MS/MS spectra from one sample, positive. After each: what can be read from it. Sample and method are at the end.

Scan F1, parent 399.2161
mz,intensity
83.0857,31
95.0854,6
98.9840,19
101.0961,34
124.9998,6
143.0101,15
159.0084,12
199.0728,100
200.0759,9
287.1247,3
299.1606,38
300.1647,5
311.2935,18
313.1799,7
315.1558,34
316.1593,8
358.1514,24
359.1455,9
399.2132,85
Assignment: Ion formula probably C22H32NaO5+. Confidence 0.71. Retention 649 s.
Fragment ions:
83.0857 = C6H11+
95.0854 = C7H11+
101.0961 = C6H13O+
143.0101 = C7H4NaO2+
199.0728 = C11H12NaO2+
299.1606 = C17H24NaO3+
313.1799 = C20H25O3+ (C2H7NaO2 lost)
315.1558 = C17H24NaO4+ (C5H8O lost)
399.2132 = C22H32NaO5+ (precursor)

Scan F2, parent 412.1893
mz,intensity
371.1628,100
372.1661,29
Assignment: Tentative formulas, best first: C27H26NO3+, score 0.27. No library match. Retention 683 s.

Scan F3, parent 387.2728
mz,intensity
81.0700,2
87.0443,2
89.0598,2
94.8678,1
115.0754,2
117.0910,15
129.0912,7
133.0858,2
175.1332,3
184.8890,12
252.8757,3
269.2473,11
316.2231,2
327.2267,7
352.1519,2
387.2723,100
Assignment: C19H40NaO6+; most likely C19H40O6 as [M+Na]+. No structure assigned. Class: Organooxygen compounds. This ion alone may not settle the call. Confidence 0.82. Retention 601 s.
Fragment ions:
81.0700 = C6H9+
87.0443 = C4H7O2+
89.0598 = C4H9O2+
115.0754 = C6H11O2+
117.0910 = C6H13O2+
129.0912 = C7H13O2+
133.0858 = C6H13O3+
175.1332 = C9H19O3+
269.2473 = C17H33O2+
387.2723 = C19H40NaO6+ (precursor)

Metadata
Source given for the study: environmental samples
Mass spectrometer: Q Exactive
Study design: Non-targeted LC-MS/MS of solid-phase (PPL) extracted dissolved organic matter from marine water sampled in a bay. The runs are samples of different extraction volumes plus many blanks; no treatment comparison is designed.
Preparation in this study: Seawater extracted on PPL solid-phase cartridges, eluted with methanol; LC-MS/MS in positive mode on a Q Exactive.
Extract: PPL solid-phase extraction
Method: positive mode
Material: seawater dissolved organic matter
Study: Marine DOM Hawaii K-Bay Survey
Keywords: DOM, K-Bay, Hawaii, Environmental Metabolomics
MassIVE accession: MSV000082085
